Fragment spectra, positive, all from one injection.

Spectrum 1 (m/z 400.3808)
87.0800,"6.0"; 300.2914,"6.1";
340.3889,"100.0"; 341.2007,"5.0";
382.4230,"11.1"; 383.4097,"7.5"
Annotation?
Ion formula C24H50NO3+; adduct and structure open. A better scan would help confirm this. Much of the strong signal is not assigned to this ion. Observed at 14.7 min.

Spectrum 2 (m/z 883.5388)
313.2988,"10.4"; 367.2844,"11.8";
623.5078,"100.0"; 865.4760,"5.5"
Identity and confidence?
A weak lead: PI 38:6, C47H79O13P, [M+H]+. A better scan would help confirm this. Observed at 14.7 min.
Peak formulas, by exact mass: 623.5078: C41H67O4+

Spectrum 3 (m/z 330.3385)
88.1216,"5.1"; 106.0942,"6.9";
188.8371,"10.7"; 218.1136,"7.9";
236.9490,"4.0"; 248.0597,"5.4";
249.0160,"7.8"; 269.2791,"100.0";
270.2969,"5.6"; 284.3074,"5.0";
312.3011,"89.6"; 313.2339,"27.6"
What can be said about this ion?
Ion formula probably C20H44NO2+. Much of the strong signal is not assigned to this ion. Observed at 14.8 min.

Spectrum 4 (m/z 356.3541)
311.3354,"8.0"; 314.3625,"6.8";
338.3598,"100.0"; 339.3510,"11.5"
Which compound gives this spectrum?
Ion formula C22H46NO2+; adduct and structure open. Much of the strong signal is not assigned to this ion. Observed at 14.9 min.

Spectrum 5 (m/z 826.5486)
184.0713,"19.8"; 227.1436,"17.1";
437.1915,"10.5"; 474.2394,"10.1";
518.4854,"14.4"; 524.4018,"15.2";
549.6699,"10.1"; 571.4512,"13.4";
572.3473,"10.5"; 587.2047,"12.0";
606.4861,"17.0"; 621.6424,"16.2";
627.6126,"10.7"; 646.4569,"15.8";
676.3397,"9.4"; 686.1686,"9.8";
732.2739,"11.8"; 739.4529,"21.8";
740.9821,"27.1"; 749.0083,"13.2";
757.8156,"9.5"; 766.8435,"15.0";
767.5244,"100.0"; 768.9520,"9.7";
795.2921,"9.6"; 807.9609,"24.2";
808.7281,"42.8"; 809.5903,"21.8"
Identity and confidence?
Ion formula probably C41H81NO13P+. Another ion of the same compound would help confirm this. Observed at 14.9 min.

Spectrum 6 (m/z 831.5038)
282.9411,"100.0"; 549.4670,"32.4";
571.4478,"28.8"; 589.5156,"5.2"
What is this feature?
Ion formula probably C41H77NaO13P+. A better scan would help confirm this. Much of the strong signal is not assigned to this ion. Observed at 14.9 min.

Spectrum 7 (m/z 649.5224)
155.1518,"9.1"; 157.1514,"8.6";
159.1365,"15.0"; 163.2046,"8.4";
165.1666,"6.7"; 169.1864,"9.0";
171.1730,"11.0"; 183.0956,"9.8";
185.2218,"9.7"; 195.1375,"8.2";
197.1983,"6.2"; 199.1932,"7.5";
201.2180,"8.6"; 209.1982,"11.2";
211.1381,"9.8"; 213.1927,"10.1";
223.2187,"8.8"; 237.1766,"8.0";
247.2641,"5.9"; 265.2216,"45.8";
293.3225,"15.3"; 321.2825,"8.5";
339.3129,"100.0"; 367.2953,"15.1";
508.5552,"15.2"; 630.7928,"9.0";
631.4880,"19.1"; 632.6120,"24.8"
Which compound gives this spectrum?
Ion formula probably C43H69O4+. A better scan would help confirm this. Much of the strong signal is not assigned to this ion. Observed at 14.9 min.

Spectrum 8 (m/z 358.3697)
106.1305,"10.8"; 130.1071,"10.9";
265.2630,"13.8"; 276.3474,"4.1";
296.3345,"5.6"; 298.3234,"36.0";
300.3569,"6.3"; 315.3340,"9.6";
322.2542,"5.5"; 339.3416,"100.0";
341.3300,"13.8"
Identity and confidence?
Ion formula C22H48NO2+; adduct and structure open. Observed at 15.1 min.

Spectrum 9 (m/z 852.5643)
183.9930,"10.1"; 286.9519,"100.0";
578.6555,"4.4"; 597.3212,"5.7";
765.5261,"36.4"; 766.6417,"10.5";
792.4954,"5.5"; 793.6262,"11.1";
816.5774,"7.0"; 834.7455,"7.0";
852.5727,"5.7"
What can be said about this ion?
Ion formula probably C48H79NNaO10+. Another ion of the same compound would help confirm this. Much of the strong signal is not assigned to this ion. Observed at 15.1 min.

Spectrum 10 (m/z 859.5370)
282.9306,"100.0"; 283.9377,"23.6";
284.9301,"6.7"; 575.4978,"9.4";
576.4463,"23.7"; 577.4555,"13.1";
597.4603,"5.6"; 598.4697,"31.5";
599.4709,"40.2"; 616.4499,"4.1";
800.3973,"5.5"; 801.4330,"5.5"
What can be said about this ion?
Ion formula probably C45H80O13P+. A better scan would help confirm this. Much of the strong signal is not assigned to this ion. Observed at 15.1 min.

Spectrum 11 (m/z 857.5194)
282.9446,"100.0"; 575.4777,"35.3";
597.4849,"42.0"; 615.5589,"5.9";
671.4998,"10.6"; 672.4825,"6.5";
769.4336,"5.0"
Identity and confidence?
Ion formula probably C43H79NaO13P+. A better scan would help confirm this. Observed at 15.1 min.

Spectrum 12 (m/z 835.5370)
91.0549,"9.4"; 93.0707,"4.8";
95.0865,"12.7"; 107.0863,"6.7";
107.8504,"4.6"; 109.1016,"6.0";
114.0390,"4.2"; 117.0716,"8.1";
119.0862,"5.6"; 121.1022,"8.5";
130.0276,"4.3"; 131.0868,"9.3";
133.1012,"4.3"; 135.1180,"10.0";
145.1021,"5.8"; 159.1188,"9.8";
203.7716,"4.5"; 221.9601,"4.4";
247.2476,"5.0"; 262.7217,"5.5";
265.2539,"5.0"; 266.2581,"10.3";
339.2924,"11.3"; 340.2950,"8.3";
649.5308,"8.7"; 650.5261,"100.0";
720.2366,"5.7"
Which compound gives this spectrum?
Ion formula probably C48H76NaO10+. A better scan would help confirm this. Observed at 15.1 min.
Peak formulas, by exact mass: 650.5261: C41H71NaO4+•; 339.2924: C21H39O3+; 265.2539: C18H33O+; 145.1021: C11H13+; 135.1180: C10H15+; 133.1012: C10H13+; 131.0868: C10H11+; 121.1022: C9H13+; 119.0862: C9H11+; 109.1016: C8H13+; 107.0863: C8H11+; 95.0865: C7H11+; 93.0707: C7H9+; 91.0549: C7H7+

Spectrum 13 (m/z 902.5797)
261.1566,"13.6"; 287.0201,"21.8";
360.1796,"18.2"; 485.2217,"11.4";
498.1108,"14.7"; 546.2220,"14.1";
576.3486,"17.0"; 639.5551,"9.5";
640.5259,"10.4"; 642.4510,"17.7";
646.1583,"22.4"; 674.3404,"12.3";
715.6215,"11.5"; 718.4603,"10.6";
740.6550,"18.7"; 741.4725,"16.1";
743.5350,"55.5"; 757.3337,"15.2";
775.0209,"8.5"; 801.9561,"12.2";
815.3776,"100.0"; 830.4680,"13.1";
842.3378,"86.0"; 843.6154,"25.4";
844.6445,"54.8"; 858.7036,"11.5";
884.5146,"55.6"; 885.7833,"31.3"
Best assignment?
Ion formula probably C47H85NO13P+. Much of the strong signal is not assigned to this ion. Observed at 15.2 min.

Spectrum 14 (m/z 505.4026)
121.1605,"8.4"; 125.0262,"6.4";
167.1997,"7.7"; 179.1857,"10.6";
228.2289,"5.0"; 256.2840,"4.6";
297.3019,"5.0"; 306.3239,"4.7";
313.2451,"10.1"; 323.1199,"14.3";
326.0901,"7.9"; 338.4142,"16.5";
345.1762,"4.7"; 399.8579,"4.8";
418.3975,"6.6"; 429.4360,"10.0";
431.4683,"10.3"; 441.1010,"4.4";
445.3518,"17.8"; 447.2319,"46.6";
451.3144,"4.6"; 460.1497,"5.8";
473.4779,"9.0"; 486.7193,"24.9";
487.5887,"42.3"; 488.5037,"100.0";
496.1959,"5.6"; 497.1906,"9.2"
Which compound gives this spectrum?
Ion formula probably C30H53N2O4+. A better scan would help confirm this. Much of the strong signal is not assigned to this ion. Observed at 15.3 min.

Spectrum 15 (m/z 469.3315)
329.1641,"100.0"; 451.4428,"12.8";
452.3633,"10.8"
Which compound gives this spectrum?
Ion formula probably C28H46NaO4+. Another ion of the same compound would help confirm this. Much of the strong signal is not assigned to this ion. Observed at 15.4 min.

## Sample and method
Sample origin: Homo sapiens
Acquired on: LTQ Orbitrap Velos
Strain: HEK293T
Treatment: viral protein orf9b plasmid
Time: 48 h
Material: cells
Dataset: A global lipid map reveals host dependency factors conserved across SARS-CoV-2 variants
